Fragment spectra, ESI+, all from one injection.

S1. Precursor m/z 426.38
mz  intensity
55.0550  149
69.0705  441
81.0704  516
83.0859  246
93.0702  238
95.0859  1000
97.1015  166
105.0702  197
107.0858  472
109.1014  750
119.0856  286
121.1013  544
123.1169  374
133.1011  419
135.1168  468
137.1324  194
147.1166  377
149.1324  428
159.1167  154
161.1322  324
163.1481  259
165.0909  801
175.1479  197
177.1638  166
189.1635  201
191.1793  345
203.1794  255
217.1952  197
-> Low-mass fragments fit 163.1481 C12H19+, 161.1322 C12H17+, 159.1167 C12H15+, 149.1324 C11H17+, 137.1324 C10H17+, 123.1169 C9H15+, 119.0856 C9H11+, 109.1014 C8H13+, 107.0858 C8H11+, 105.0702 C8H9+, 97.1015 C7H13+, 95.0859 C7H11+, 93.0702 C7H9+, 83.0859 C6H11+, 81.0704 C6H9+, 69.0705 C5H9+, 55.0550 C4H7+. tR 7.4 min.

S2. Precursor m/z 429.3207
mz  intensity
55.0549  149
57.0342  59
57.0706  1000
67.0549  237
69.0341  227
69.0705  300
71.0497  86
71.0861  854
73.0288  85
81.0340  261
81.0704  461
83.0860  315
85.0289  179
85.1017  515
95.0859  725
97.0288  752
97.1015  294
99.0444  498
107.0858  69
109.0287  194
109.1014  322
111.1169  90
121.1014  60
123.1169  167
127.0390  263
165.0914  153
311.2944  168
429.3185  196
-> Low-mass fragments fit 127.0390 C6H7O3+, 123.1169 C9H15+, 111.1169 C8H15+, 109.1014 C8H13+, 109.0287 C6H5O2+, 107.0858 C8H11+, 99.0444 C5H7O2+, 97.1015 C7H13+, 97.0288 C5H5O2+, 95.0859 C7H11+, 85.1017 C6H13+, 85.0289 C4H5O2+, 83.0860 C6H11+, 81.0704 C6H9+, 81.0340 C5H5O+, 73.0288 C3H5O2+, 71.0861 C5H11+, 71.0497 C4H7O+, 69.0705 C5H9+, 69.0341 C4H5O+, 67.0549 C5H7+, 57.0706 C4H9+, 57.0342 C3H5O+, 55.0549 C4H7+. tR 7.4 min.

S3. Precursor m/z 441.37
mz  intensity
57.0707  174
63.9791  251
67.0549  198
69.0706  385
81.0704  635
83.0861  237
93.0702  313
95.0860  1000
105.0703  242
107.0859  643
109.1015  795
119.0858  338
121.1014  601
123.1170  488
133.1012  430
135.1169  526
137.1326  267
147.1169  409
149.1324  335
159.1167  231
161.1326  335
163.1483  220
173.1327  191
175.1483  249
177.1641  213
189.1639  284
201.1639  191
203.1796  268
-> Low-mass fragments fit 173.1327 C13H17+, 163.1483 C12H19+, 161.1326 C12H17+, 159.1167 C12H15+, 149.1324 C11H17+, 137.1326 C10H17+, 123.1170 C9H15+, 119.0858 C9H11+, 109.1015 C8H13+, 107.0859 C8H11+, 105.0703 C8H9+, 95.0860 C7H11+, 93.0702 C7H9+, 83.0861 C6H11+, 81.0704 C6H9+, 69.0706 C5H9+, 67.0549 C5H7+, 57.0707 C4H9+. tR 7.5 min.

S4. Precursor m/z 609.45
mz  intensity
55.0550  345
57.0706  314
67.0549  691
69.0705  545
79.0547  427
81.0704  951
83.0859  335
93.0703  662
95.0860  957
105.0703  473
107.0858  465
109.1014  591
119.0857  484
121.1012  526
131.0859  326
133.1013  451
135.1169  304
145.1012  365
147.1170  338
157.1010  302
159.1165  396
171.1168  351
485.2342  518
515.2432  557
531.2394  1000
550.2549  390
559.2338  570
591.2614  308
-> Low-mass fragments fit 171.1168 C13H15+, 159.1165 C12H15+, 157.1010 C12H13+, 145.1012 C11H13+, 131.0859 C10H11+, 119.0857 C9H11+, 109.1014 C8H13+, 107.0858 C8H11+, 105.0703 C8H9+, 95.0860 C7H11+, 93.0703 C7H9+, 83.0859 C6H11+, 81.0704 C6H9+, 79.0547 C6H7+, 69.0705 C5H9+, 67.0549 C5H7+, 57.0706 C4H9+, 55.0550 C4H7+. tR 7.5 min.

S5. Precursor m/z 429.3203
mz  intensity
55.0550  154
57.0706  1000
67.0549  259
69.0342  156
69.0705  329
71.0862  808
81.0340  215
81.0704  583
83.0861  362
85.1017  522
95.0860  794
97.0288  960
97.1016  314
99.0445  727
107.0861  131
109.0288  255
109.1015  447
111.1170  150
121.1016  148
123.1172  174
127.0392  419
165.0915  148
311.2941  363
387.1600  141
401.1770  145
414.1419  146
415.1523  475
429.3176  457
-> Low-mass fragments fit 127.0392 C6H7O3+, 123.1172 C9H15+, 111.1170 C8H15+, 109.1015 C8H13+, 109.0288 C6H5O2+, 107.0861 C8H11+, 99.0445 C5H7O2+, 97.1016 C7H13+, 97.0288 C5H5O2+, 95.0860 C7H11+, 85.1017 C6H13+, 83.0861 C6H11+, 81.0704 C6H9+, 81.0340 C5H5O+, 71.0862 C5H11+, 69.0705 C5H9+, 69.0342 C4H5O+, 67.0549 C5H7+, 57.0706 C4H9+, 55.0550 C4H7+. tR 7.5 min.

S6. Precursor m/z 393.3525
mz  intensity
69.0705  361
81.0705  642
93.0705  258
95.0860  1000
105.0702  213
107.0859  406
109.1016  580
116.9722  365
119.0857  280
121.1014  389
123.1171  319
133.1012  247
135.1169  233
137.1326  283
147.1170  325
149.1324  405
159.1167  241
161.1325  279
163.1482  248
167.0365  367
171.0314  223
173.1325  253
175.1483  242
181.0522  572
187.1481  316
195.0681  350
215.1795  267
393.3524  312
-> Low-mass fragments fit 173.1325 C13H17+, 163.1482 C12H19+, 161.1325 C12H17+, 159.1167 C12H15+, 149.1324 C11H17+, 137.1326 C10H17+, 123.1171 C9H15+, 119.0857 C9H11+, 109.1016 C8H13+, 107.0859 C8H11+, 105.0702 C8H9+, 95.0860 C7H11+, 93.0705 C7H9+, 81.0705 C6H9+, 69.0705 C5H9+. tR 7.5 min.

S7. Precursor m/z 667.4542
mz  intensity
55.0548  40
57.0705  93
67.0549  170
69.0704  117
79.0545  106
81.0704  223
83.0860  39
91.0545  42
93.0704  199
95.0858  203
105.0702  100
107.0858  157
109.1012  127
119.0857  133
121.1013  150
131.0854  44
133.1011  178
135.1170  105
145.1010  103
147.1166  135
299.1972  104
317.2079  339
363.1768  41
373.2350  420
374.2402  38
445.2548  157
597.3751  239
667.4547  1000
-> Low-mass fragments fit 145.1010 C11H13+, 131.0854 C10H11+, 119.0857 C9H11+, 109.1012 C8H13+, 107.0858 C8H11+, 105.0702 C8H9+, 95.0858 C7H11+, 93.0704 C7H9+, 91.0545 C7H7+, 83.0860 C6H11+, 81.0704 C6H9+, 79.0545 C6H7+, 69.0704 C5H9+, 67.0549 C5H7+, 57.0705 C4H9+, 55.0548 C4H7+. tR 7.5 min.

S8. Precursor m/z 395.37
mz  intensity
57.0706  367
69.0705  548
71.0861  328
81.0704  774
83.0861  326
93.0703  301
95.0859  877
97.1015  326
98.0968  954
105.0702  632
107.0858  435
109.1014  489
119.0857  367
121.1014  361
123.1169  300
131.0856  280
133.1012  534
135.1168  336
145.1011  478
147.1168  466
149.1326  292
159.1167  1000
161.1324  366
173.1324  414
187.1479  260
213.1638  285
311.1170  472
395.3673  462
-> Low-mass fragments fit 173.1324 C13H17+, 161.1324 C12H17+, 159.1167 C12H15+, 149.1326 C11H17+, 145.1011 C11H13+, 131.0856 C10H11+, 123.1169 C9H15+, 119.0857 C9H11+, 109.1014 C8H13+, 107.0858 C8H11+, 105.0702 C8H9+, 98.0968 C6H12N+, 97.1015 C7H13+, 95.0859 C7H11+, 93.0703 C7H9+, 83.0861 C6H11+, 81.0704 C6H9+, 71.0861 C5H11+, 69.0705 C5H9+, 57.0706 C4H9+. tR 7.4 min.

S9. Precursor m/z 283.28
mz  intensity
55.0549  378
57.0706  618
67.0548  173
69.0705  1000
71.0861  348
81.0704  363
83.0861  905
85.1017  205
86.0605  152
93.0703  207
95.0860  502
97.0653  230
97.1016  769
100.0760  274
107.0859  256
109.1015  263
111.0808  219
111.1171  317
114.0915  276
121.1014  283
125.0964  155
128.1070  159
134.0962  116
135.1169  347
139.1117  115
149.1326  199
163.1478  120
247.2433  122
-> Low-mass fragments fit 83.0861 C6H11+, 81.0704 C6H9+, 71.0861 C5H11+, 69.0705 C5H9+, 67.0548 C5H7+, 57.0706 C4H9+, 55.0549 C4H7+. tR 7.5 min.

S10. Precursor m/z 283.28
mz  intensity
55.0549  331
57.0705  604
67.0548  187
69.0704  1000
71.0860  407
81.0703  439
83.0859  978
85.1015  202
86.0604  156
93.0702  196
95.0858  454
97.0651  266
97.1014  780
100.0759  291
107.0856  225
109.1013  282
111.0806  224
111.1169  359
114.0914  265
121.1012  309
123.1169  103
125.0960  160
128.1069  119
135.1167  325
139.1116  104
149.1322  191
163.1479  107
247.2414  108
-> Low-mass fragments fit 83.0859 C6H11+, 81.0703 C6H9+, 71.0860 C5H11+, 69.0704 C5H9+, 67.0548 C5H7+, 57.0705 C4H9+, 55.0549 C4H7+. tR 7.6 min.

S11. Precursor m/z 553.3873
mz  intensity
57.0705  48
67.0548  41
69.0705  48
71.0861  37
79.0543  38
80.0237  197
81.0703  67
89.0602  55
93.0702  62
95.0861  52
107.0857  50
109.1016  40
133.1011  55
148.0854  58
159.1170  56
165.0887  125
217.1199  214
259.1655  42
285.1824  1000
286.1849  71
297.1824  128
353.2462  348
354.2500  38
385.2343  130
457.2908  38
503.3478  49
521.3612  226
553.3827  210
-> Low-mass fragments fit 159.1170 C12H15+, 95.0861 C7H11+, 93.0702 C7H9+, 89.0602 C4H9O2+, 81.0703 C6H9+. tR 7.4 min.

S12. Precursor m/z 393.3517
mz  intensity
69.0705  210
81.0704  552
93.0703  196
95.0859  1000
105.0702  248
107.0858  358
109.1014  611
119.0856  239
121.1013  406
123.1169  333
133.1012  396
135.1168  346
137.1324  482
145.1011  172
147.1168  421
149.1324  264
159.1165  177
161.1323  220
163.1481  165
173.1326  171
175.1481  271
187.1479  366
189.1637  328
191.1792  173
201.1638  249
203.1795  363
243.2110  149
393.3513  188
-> Low-mass fragments fit 173.1326 C13H17+, 163.1481 C12H19+, 161.1323 C12H17+, 159.1165 C12H15+, 149.1324 C11H17+, 145.1011 C11H13+, 137.1324 C10H17+, 123.1169 C9H15+, 119.0856 C9H11+, 109.1014 C8H13+, 107.0858 C8H11+, 105.0702 C8H9+, 95.0859 C7H11+, 93.0703 C7H9+, 81.0704 C6H9+, 69.0705 C5H9+. tR 7.4 min.

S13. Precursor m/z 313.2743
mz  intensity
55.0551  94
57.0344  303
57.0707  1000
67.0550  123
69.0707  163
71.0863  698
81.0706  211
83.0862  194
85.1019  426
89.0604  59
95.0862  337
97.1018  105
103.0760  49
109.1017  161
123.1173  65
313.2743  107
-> Low-mass fragments fit 123.1173 C9H15+, 109.1017 C8H13+, 97.1018 C7H13+, 95.0862 C7H11+, 89.0604 C4H9O2+, 85.1019 C6H13+, 83.0862 C6H11+, 81.0706 C6H9+, 71.0863 C5H11+, 69.0707 C5H9+, 67.0550 C5H7+. tR 7.4 min.

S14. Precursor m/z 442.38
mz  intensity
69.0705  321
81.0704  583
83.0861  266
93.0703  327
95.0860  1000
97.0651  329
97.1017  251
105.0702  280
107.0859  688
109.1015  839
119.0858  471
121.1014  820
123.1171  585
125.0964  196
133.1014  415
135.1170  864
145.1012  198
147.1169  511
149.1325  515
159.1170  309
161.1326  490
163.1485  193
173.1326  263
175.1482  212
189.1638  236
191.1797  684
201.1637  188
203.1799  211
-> Low-mass fragments fit 173.1326 C13H17+, 163.1485 C12H19+, 161.1326 C12H17+, 159.1170 C12H15+, 149.1325 C11H17+, 145.1012 C11H13+, 125.0964 C8H13O+, 123.1171 C9H15+, 119.0858 C9H11+, 109.1015 C8H13+, 107.0859 C8H11+, 105.0702 C8H9+, 97.1017 C7H13+, 97.0651 C6H9O+, 95.0860 C7H11+, 93.0703 C7H9+, 83.0861 C6H11+, 81.0704 C6H9+, 69.0705 C5H9+. tR 7.5 min.

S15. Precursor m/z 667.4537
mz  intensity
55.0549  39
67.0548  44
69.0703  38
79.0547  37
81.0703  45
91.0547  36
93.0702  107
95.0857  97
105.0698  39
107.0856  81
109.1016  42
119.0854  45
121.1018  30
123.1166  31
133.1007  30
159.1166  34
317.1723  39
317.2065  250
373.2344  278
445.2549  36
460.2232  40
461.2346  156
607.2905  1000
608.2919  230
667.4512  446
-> Low-mass fragments fit 107.0856 C8H11+, 95.0857 C7H11+, 93.0702 C7H9+. tR 7.4 min.

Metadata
Species: Euphorbiaceae
Instrument: Q-Exactive Plus
Preparation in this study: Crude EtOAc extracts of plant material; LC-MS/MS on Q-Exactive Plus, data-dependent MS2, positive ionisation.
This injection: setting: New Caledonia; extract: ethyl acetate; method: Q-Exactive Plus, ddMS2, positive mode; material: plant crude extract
Data set: New Caledonian Euphorbiaceae part2
